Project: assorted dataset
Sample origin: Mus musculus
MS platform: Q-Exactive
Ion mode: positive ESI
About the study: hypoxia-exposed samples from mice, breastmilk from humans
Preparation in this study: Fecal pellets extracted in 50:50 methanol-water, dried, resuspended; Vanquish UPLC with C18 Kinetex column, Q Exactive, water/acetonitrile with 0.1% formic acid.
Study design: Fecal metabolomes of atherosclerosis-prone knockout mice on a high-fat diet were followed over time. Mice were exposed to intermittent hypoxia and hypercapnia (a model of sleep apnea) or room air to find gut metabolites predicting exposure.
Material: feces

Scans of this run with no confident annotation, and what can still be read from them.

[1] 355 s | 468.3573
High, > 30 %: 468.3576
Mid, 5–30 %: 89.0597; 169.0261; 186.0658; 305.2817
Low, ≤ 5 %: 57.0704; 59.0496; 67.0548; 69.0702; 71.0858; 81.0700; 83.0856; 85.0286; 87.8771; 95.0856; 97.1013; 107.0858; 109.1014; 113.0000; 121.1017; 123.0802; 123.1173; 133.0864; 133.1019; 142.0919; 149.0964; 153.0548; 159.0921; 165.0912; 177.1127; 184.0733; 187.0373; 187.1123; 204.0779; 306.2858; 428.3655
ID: Fragments with one fitting formula: 153.0548 C8H9O3+, 149.0964 C10H13O+, 133.1019 C10H13+, 133.0864 C6H13O3+, 123.1173 C9H15+, 121.1017 C9H13+, 109.1014 C8H13+, 107.0858 C8H11+, 97.1013 C7H13+, 95.0856 C7H11+, 89.0597 C4H9O2+, 85.0286 C4H5O2+, 83.0856 C6H11+, 81.0700 C6H9+, 71.0858 C5H11+, 69.0702 C5H9+, 57.0704 C4H9+. No formula scored well. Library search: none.

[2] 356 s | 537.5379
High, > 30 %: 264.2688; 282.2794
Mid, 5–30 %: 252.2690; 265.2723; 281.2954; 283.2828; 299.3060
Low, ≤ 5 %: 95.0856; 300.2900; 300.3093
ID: Best ion formula, uncertain: C34H69N2O2+. Estimated probability 0.63.
Candidates for C34H68N2O2 [M+H]+, with the chance of each: N-[2-(hexadecanoylamino)ethyl]hexadecanamide, CCCCCCCCCCCCCCCC(=O)NCCNC(=O)CCCCCCCCCCCCCCC 33% | N-(2-aminoethyl)-N-hexadecanoylhexadecanamide, CCCCCCCCCCCCCCCC(=O)N(CCN)C(=O)CCCCCCCCCCCCCCC 4% | not listed 63%
Annotated peaks: 252.2690 C17H34N+ | 264.2688 C18H34N+ | 281.2954 C18H37N2+ | 282.2794 C18H36NO+ | 299.3060 C18H39N2O+

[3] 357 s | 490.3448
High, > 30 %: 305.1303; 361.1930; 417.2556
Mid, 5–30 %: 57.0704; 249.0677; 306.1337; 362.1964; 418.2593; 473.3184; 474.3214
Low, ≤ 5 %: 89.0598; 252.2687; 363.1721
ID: Best ion formula, uncertain: C29H49NO3P+. Likely class: Benzene and substituted derivatives. A better scan would help confirm this. Estimated probability 0.77.
Candidates for C29H45O3P [M+NH4]+, with the chance of each: bis(2,4-ditert-butylphenyl) methyl phosphite, COP(Oc1ccc(C(C)(C)C)cc1C(C)(C)C)Oc1ccc(C(C)(C)C)cc1C(C)(C)C 29% | CC(C)(C)c1ccc(OP(C)(=O)Oc2ccc(C(C)(C)C)cc2C(C)(C)C)c(C(C)(C)C)c1 8% | not listed 63%
Annotated peaks: 57.0704 C4H9+ | 249.0677 C13H14O3P+ | 252.2687 C17H34N+ | 305.1303 C17H22O3P+ | 361.1930 C21H30O3P+ | 417.2556 C25H38O3P+ | 473.3184 C29H46O3P+

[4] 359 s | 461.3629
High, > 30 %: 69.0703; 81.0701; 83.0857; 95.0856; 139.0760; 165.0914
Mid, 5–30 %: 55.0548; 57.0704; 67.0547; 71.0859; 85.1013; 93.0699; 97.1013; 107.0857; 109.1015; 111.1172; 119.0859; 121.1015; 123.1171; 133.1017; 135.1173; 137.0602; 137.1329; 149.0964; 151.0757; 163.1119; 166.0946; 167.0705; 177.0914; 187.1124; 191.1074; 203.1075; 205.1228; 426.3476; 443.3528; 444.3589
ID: Composition C29H49O4+; not identified further. A better scan would help confirm this. Estimated probability 0.97.
Annotated peaks: 55.0548 C4H7+ | 57.0704 C4H9+ | 67.0547 C5H7+ | 69.0703 C5H9+ | 71.0859 C5H11+ | 81.0701 C6H9+ | 83.0857 C6H11+ | 85.1013 C6H13+ | 93.0699 C7H9+ | 95.0856 C7H11+ | 97.1013 C7H13+ | 107.0857 C8H11+ | 109.1015 C8H13+ | 111.1172 C8H15+ | 119.0859 C9H11+ | 121.1015 C9H13+ | 123.1171 C9H15+ | 133.1017 C10H13+ | 135.1173 C10H15+ | 137.0602 C8H9O2+ | 137.1329 C10H17+ | 139.0760 C8H11O2+ | 149.0964 C10H13O+ | 151.0757 C9H11O2+ | 163.1119 C11H15O+ | 165.0914 C10H13O2+ | 167.0705 C9H11O3+ | 177.0914 C11H13O2+ | 187.1124 C13H15O+ | 191.1074 C12H15O2+ | 203.1075 C13H15O2+ | 205.1228 C13H17O2+ | 443.3528 C29H47O3+

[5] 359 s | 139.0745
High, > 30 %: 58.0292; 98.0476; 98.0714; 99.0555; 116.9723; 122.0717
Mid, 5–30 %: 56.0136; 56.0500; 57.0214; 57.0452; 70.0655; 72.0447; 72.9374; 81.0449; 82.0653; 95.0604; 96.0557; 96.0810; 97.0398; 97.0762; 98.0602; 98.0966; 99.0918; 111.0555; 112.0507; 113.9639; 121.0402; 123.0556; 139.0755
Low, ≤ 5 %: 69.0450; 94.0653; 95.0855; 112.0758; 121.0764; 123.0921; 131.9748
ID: Fragments with one fitting formula: 123.0556 C6H7N2O+, 122.0717 C6H8N3+, 112.0507 C4H6N3O+, 111.0555 C5H7N2O+, 99.0555 C4H7N2O+, 98.0714 C4H8N3+, 98.0602 C5H8NO+, 97.0762 C5H9N2+, 97.0398 C4H5N2O+, 96.0557 C4H6N3+, 95.0604 C5H7N2+, 82.0653 C5H8N+, 81.0449 C4H5N2+, 72.0447 C3H6NO+, 70.0655 C4H8N+. No formula scored well. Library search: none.

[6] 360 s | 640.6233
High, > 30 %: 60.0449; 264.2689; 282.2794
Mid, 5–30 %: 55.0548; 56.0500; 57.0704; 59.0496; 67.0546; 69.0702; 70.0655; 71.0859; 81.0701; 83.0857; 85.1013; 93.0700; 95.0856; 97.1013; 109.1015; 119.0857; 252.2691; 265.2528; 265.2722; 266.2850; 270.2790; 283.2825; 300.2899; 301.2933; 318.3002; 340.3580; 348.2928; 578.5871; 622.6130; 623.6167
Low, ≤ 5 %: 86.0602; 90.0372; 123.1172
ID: A weak lead: Cer 40:0;O3, C40H81NO4, [M+H]+. Estimated probability 0.51.
Annotated peaks: 55.0548 C4H7+ | 56.0500 C3H6N+ | 57.0704 C4H9+ | 59.0496 C3H7O+ | 60.0449 C2H6NO+ | 67.0546 C5H7+ | 69.0702 C5H9+ | 70.0655 C4H8N+ | 71.0859 C5H11+ | 81.0701 C6H9+ | 83.0857 C6H11+ | 85.1013 C6H13+ | 86.0602 C4H8NO+ | 93.0700 C7H9+ | 95.0856 C7H11+ | 97.1013 C7H13+ | 109.1015 C8H13+ | 119.0857 C9H11+ | 123.1172 C9H15+ | 252.2691 C17H34N+ | 264.2689 C18H34N+ | 265.2528 C18H33O+ | 266.2850 C18H36N+ | 270.2790 C17H36NO+ | 282.2794 C18H36NO+ | 300.2899 C18H38NO2+ | 318.3002 C18H40NO3+ | 340.3580 C22H46NO+ | 578.5871 C38H76NO2+ | 622.6130 C40H80NO3+

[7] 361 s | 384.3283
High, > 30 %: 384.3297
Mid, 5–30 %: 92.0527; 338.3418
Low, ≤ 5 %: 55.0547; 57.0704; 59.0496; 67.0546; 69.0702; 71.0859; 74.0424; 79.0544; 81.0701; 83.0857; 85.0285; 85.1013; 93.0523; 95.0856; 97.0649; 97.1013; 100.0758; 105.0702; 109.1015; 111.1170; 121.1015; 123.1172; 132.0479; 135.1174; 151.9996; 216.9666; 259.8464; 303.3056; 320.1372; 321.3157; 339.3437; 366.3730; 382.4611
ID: Fragments with one fitting formula: 135.1174 C10H15+, 123.1172 C9H15+, 121.1015 C9H13+, 111.1170 C8H15+, 109.1015 C8H13+, 97.1013 C7H13+, 97.0649 C6H9O+, 95.0856 C7H11+, 85.1013 C6H13+, 85.0285 C4H5O2+, 83.0857 C6H11+, 81.0701 C6H9+, 71.0859 C5H11+, 69.0702 C5H9+, 67.0546 C5H7+, 57.0704 C4H9+. No formula scored well. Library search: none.

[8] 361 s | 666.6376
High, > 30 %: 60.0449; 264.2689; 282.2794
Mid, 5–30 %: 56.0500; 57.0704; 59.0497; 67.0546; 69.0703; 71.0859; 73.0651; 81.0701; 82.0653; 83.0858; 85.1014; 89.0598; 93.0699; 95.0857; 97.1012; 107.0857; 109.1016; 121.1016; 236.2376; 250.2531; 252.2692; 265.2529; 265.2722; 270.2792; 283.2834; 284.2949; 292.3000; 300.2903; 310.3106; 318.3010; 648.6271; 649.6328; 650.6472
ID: Best ion formula, uncertain: C42H84NO4+. A better scan would help confirm this. Estimated probability 0.71.
Annotated peaks: 56.0500 C3H6N+ | 57.0704 C4H9+ | 59.0497 C3H7O+ | 60.0449 C2H6NO+ | 67.0546 C5H7+ | 69.0703 C5H9+ | 71.0859 C5H11+ | 73.0651 C4H9O+ | 81.0701 C6H9+ | 82.0653 C5H8N+ | 83.0858 C6H11+ | 85.1014 C6H13+ | 93.0699 C7H9+ | 95.0857 C7H11+ | 97.1012 C7H13+ | 107.0857 C8H11+ | 109.1016 C8H13+ | 121.1016 C9H13+ | 236.2376 C16H30N+ | 250.2531 C17H32N+ | 252.2692 C17H34N+ | 264.2689 C18H34N+ | 265.2529 C18H33O+ | 270.2792 C17H36NO+ | 282.2794 C18H36NO+ | 284.2949 C18H38NO+ | 292.3000 C20H38N+ | 300.2903 C18H38NO2+ | 310.3106 C20H40NO+ | 318.3010 C18H40NO3+

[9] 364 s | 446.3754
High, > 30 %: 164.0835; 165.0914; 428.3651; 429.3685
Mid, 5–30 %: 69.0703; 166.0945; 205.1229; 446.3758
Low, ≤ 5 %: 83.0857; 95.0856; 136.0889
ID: Losses from the precursor: H2O to 428.3651. Ranked ion formulas (unconfirmed): C27H48N3O2+ (79% of fragment height). If right, neutral C27H47N3O2, [M+H]+. If C27H48N3O2+: fragments: 428.3651 C27H46N3O+, 205.1229 C13H17O2+, 165.0914 C10H13O2+, 69.0703 C5H9+. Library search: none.

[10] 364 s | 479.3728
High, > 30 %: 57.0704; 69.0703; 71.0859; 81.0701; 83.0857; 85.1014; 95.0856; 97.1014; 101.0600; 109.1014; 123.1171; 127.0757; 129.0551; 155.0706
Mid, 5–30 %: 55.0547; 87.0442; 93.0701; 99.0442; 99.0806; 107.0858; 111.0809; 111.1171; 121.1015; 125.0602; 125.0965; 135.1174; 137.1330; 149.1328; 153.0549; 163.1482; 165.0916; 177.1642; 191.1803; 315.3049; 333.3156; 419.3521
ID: Best ion formula, uncertain: C29H51O5+. Likely class: Prenol lipids. A better scan would help confirm this. Estimated probability 0.85.
Annotated peaks: 55.0547 C4H7+ | 57.0704 C4H9+ | 69.0703 C5H9+ | 71.0859 C5H11+ | 81.0701 C6H9+ | 83.0857 C6H11+ | 85.1014 C6H13+ | 87.0442 C4H7O2+ | 93.0701 C7H9+ | 95.0856 C7H11+ | 97.1014 C7H13+ | 99.0442 C5H7O2+ | 99.0806 C6H11O+ | 101.0600 C5H9O2+ | 107.0858 C8H11+ | 109.1014 C8H13+ | 111.0809 C7H11O+ | 111.1171 C8H15+ | 121.1015 C9H13+ | 123.1171 C9H15+ | 125.0602 C7H9O2+ | 125.0965 C8H13O+ | 127.0757 C7H11O2+ | 129.0551 C6H9O3+ | 135.1174 C10H15+ | 137.1330 C10H17+ | 149.1328 C11H17+ | 153.0549 C8H9O3+ | 155.0706 C8H11O3+ | 163.1482 C12H19+ | 165.0916 C10H13O2+ | 177.1642 C13H21+ | 191.1803 C14H23+ | 315.3049 C23H39+ | 333.3156 C23H41O+ | 419.3521 C27H47O3+

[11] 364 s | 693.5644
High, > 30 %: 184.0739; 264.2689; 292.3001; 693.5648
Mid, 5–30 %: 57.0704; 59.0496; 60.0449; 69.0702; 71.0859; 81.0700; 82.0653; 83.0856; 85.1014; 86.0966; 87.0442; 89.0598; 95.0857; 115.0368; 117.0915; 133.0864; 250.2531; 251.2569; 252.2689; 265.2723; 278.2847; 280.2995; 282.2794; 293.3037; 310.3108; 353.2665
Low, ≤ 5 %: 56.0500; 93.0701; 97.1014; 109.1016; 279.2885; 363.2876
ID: Fragments with one fitting formula: 133.0864 C6H13O3+, 117.0915 C6H13O2+, 97.1014 C7H13+, 95.0857 C7H11+, 93.0701 C7H9+, 89.0598 C4H9O2+, 87.0442 C4H7O2+, 86.0966 C5H12N+, 85.1014 C6H13+, 83.0856 C6H11+, 82.0653 C5H8N+, 81.0700 C6H9+, 71.0859 C5H11+, 69.0702 C5H9+, 60.0449 C2H6NO+, 59.0496 C3H7O+, 57.0704 C4H9+, 56.0500 C3H6N+. No formula scored well. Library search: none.

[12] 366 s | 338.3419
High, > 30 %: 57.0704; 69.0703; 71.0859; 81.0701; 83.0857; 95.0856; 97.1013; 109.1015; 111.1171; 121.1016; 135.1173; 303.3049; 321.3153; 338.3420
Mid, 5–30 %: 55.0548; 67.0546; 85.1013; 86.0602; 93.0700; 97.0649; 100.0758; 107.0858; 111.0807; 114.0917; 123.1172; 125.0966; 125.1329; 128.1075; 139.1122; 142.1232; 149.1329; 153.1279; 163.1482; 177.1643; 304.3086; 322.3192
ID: Ion C22H44NO+, likely [M+H]+ of C22H43NO; structure open. Estimated probability 0.95.
Annotated peaks: 55.0548 C4H7+ | 57.0704 C4H9+ | 67.0546 C5H7+ | 69.0703 C5H9+ | 71.0859 C5H11+ | 81.0701 C6H9+ | 83.0857 C6H11+ | 85.1013 C6H13+ | 86.0602 C4H8NO+ | 93.0700 C7H9+ | 95.0856 C7H11+ | 97.0649 C6H9O+ | 97.1013 C7H13+ | 100.0758 C5H10NO+ | 107.0858 C8H11+ | 109.1015 C8H13+ | 111.0807 C7H11O+ | 111.1171 C8H15+ | 114.0917 C6H12NO+ | 121.1016 C9H13+ | 123.1172 C9H15+ | 125.0966 C8H13O+ | 125.1329 C9H17+ | 128.1075 C7H14NO+ | 135.1173 C10H15+ | 139.1122 C9H15O+ | 142.1232 C8H16NO+ | 149.1329 C11H17+ | 153.1279 C10H17O+ | 163.1482 C12H19+ | 177.1643 C13H21+ | 303.3049 C22H39+ | 321.3153 C22H41O+ | 338.3420 precursor

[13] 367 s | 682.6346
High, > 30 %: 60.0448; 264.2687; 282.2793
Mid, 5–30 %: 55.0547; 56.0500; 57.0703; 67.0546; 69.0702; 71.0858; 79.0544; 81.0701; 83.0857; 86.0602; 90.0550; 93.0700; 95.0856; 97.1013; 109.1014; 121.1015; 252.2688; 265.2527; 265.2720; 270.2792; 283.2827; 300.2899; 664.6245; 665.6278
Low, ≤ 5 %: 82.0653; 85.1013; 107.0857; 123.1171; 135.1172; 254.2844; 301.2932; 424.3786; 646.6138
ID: A weak lead: Cer 42:1;O4, C42H83NO5, [M+H]+. Estimated probability 0.53.
Annotated peaks: 55.0547 C4H7+ | 56.0500 C3H6N+ | 57.0703 C4H9+ | 60.0448 C2H6NO+ | 67.0546 C5H7+ | 69.0702 C5H9+ | 71.0858 C5H11+ | 79.0544 C6H7+ | 81.0701 C6H9+ | 83.0857 C6H11+ | 86.0602 C4H8NO+ | 90.0550 C3H8NO2+ | 93.0700 C7H9+ | 95.0856 C7H11+ | 97.1013 C7H13+ | 107.0857 C8H11+ | 109.1014 C8H13+ | 121.1015 C9H13+ | 123.1171 C9H15+ | 135.1172 C10H15+ | 252.2688 C17H34N+ | 254.2844 C17H36N+ | 264.2687 C18H34N+ | 265.2527 C18H33O+ | 270.2792 C17H36NO+ | 282.2793 C18H36NO+ | 300.2899 C18H38NO2+ | 646.6138 C42H80NO3+ | 664.6245 C42H82NO4+

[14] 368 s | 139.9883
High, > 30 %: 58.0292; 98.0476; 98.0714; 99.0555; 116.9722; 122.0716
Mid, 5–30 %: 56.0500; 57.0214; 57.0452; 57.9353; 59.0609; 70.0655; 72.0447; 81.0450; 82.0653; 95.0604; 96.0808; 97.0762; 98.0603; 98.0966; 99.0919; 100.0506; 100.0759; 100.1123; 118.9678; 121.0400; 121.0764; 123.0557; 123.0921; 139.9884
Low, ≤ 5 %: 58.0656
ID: No formula scored well. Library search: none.

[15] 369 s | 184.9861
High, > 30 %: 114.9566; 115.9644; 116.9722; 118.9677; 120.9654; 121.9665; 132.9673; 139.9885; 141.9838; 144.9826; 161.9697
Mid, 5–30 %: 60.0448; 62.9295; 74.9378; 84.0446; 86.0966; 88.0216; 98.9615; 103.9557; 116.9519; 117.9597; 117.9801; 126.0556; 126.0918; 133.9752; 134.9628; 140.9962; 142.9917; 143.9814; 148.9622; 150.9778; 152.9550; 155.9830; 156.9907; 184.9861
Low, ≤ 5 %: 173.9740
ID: Reads as inorganic or metal-containing ion. Estimated probability 0.80.

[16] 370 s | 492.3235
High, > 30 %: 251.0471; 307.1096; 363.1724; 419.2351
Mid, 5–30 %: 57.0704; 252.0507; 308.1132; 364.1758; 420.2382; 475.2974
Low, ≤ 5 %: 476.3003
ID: Tentatively bis(2,4-ditert-butylphenyl) hydrogen phosphate, CC(C)(C)c1ccc(OP(=O)(O)Oc2ccc(C(C)(C)C)cc2C(C)(C)C)c(C(C)(C)C)c1 (C28H43O4P, [M+NH4]+). Likely class: Organic phosphoric acids and derivatives. Estimated probability 0.64.
Candidates for C28H43O4P [M+NH4]+, with the chance of each: bis(2,4-ditert-butylphenyl) hydrogen phosphate, CC(C)(C)c1ccc(OP(=O)(O)Oc2ccc(C(C)(C)C)cc2C(C)(C)C)c(C(C)(C)C)c1 64% | bis(2,6-ditert-butylphenyl) hydrogen phosphate, CC(C)(C)c1cccc(C(C)(C)C)c1OP(=O)(O)Oc1c(C(C)(C)C)cccc1C(C)(C)C 4% | bis(3,5-ditert-butylphenyl) hydrogen phosphate, CC(C)(C)c1cc(OP(=O)(O)Oc2cc(C(C)(C)C)cc(C(C)(C)C)c2)cc(C(C)(C)C)c1 3% | not listed 29%
Annotated peaks: 57.0704 C4H9+ | 251.0471 C12H12O4P+ | 307.1096 C16H20O4P+ | 363.1724 C20H28O4P+ | 419.2351 C24H36O4P+ | 475.2974 C28H44O4P+
